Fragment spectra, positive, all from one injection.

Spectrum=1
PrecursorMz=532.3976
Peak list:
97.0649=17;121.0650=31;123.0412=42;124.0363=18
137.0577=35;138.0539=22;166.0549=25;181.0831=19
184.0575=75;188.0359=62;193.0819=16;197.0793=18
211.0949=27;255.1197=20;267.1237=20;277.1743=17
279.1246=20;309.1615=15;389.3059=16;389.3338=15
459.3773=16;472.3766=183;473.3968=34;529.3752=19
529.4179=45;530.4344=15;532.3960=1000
Precursor loses C2H4O2 to 472.3766. Small ions: 121.0650 C8H9O+, 97.0649 C6H9O+. Observed at 568 s.

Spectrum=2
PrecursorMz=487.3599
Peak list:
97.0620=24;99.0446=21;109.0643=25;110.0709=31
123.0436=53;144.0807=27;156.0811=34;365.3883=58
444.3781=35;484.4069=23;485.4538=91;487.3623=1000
Small ions: 156.0811 C11H10N+, 144.0807 C10H10N+, 110.0709 C5H8N3+, 99.0446 C5H7O2+. Possible markers: 110.0709 (histidine immonium). Observed at 499 s.

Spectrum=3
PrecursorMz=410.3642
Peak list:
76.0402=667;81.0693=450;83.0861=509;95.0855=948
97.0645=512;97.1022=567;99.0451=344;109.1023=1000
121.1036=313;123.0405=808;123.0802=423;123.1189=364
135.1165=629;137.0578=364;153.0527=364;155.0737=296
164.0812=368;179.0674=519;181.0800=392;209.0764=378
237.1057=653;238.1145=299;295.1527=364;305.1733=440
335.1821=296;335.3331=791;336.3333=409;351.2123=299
Tentatively the lipid FA 23:1 amide of glycine (C25H47NO3, [M+H]+). Observed at 572 s.

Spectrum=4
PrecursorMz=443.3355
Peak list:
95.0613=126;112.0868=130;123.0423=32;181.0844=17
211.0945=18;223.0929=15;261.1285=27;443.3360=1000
Small ions: 112.0868 C5H10N3+, 95.0613 C5H7N2+. Observed at 495 s.

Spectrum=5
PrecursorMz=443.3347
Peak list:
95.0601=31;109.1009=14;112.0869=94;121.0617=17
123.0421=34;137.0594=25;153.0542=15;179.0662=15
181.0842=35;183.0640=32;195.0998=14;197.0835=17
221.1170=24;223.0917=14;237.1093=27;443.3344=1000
Small ions: 112.0869 C5H10N3+, 109.1009 C8H13+, 95.0601 C5H7N2+. Observed at 584 s.

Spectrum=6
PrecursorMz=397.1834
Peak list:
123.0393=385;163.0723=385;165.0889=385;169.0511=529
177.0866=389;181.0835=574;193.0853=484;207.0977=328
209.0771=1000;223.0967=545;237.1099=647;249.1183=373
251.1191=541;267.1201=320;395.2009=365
Tentative composition C18H30NaO8+. The call may need more than this one scan. Observed at 565 s.

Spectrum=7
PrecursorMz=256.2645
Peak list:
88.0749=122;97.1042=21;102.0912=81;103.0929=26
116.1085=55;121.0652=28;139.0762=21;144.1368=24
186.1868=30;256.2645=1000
The ion is C16H34NO+. This scan alone may not settle the call. Observed at 507 s.

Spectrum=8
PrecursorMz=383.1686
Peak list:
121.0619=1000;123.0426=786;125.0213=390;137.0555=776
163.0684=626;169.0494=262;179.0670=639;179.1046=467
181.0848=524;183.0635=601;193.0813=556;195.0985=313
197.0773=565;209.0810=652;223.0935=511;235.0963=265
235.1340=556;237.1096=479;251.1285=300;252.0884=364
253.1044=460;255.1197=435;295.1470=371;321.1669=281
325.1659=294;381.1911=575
Likely formula C17H28O8 ([M+Na]+, ion C17H28NaO8+). Estimated probability 0.87. Observed at 597 s.
Peak assignments: 325.1659 C17H25O6+ (loss of H3NaO2) | 321.1669 C16H26NaO5+ (loss of CH2O3) | 255.1197 C11H20NaO5+ (loss of C6H8O3) | 253.1044 C11H18NaO5+ (loss of C6H10O3) | 251.1285 C14H19O4+ (loss of C3H9NaO4) | 237.1096 C11H18NaO4+ (loss of C6H10O4) | 235.1340 C14H19O3+ (loss of C3H9NaO5) | 223.0935 C10H16NaO4+ (loss of C7H12O4) | 209.0810 C11H13O4+ (loss of C6H15NaO4) | 195.0985 C9H16NaO3+ (loss of C8H12O5) | 183.0635 C7H12NaO4+ | 179.1046 C9H16NaO2+ | 169.0494 C8H9O4+ | 125.0213 C4H6NaO3+ | 121.0619 C6H10NaO+

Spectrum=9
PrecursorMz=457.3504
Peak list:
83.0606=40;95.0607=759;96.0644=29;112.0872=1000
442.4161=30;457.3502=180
Small ions: 112.0872 C5H10N3+, 95.0607 C5H7N2+. Tentative formulas, best first: C22H45N6O4+ 0.14. Observed at 540 s.

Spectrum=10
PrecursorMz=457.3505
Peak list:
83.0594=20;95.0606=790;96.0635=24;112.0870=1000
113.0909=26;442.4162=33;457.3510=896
Small ions: 112.0870 C5H10N3+, 95.0606 C5H7N2+. Tentative formulas, best first: C22H45N6O4+ 0.16. Observed at 510 s.

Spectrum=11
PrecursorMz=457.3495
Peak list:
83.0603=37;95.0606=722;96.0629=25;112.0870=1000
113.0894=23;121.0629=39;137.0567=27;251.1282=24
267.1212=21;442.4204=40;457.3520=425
Small ions: 112.0870 C5H10N3+, 95.0606 C5H7N2+. Observed at 588 s.

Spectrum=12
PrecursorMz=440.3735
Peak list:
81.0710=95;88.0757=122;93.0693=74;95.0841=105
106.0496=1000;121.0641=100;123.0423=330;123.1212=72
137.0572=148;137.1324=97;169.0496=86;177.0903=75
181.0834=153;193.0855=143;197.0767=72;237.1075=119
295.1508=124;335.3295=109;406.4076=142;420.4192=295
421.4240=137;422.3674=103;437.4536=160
The ion is C26H50NO4+. Observed at 558 s.

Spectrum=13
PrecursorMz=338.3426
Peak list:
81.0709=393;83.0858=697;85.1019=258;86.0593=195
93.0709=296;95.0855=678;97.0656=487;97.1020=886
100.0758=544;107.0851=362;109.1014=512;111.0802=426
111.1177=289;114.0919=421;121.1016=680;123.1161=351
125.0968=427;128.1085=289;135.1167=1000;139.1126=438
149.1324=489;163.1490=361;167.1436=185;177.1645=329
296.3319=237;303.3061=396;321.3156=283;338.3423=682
Likely formula C22H43NO ([M+H]+, ion C22H44NO+). Class: Fatty Acyls. Estimated probability 0.97. Observed at 592 s.
Peak assignments: 338.3423 precursor | 321.3156 C22H41O+ (loss of NH3) | 303.3061 C22H39+ (loss of H2O + NH3) | 296.3319 C20H42N+ (loss of C2H2O) | 177.1645 C13H21+ (loss of C9H23NO) | 167.1436 C11H19O+ (loss of C11H25N) | 163.1490 C12H19+ (loss of C10H25NO) | 149.1324 C11H17+ (loss of C11H27NO) | 139.1126 C9H15O+ (loss of C13H29N) | 135.1167 C10H15+ | 125.0968 C8H13O+ | 123.1161 C9H15+ | 121.1016 C9H13+ | 114.0919 C6H12NO+ | 111.1177 C8H15+ | 111.0802 C7H11O+ | 109.1014 C8H13+ | 107.0851 C8H11+ | 100.0758 C5H10NO+ | 97.1020 C7H13+ | 97.0656 C6H9O+ | 95.0855 C7H11+ | 93.0709 C7H9+ | 86.0593 C4H8NO+ | 85.1019 C6H13+ | 83.0858 C6H11+ | 81.0709 C6H9+

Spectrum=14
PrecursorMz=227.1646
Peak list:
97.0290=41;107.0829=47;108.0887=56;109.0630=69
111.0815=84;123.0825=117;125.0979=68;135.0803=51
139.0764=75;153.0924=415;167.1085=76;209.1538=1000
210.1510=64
Tentative composition C13H23O3+. Another ion of the same compound would help confirm this. Estimated probability 0.77. Observed at 305 s.
Peak assignments: 209.1538 C13H21O2+ (loss of H2O) | 139.0764 C8H11O2+ (loss of C5H12O) | 111.0815 C7H11O+ (loss of C6H12O2) | 97.0290 C5H5O2+ (loss of C8H18O)

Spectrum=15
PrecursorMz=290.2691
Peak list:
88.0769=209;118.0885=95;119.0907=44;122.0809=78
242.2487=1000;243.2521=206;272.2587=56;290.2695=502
Likely formula C16H35NO3 ([M+H]+, ion C16H36NO3+). Class: Organonitrogen compounds. Estimated probability 0.81. Observed at 338 s.
Peak assignments: 290.2695 precursor | 272.2587 C16H34NO2+ (loss of H2O) | 242.2487 C15H32NO+ (loss of CH4O2) | 122.0809 C4H12NO3+ (loss of C12H24)
Structure candidates for C16H35NO3 [M+H]+, most likely first: N,N-bis(2-hydroxyethyl)dodecan-1-amine oxide, CCCCCCCCCCCC[N+]([O-])(CCO)CCO, p=46% | something else, p=54%

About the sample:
MS platform: maXis
Run type: standard
Method: LC-MS/MS positive mode, maXis Q-ToF
Material: synthetic N-acyl amide mixture from C24:1 fatty acid
Data set: Synthetic mixtures of acyl amides
Keywords: acyl amides, lipid
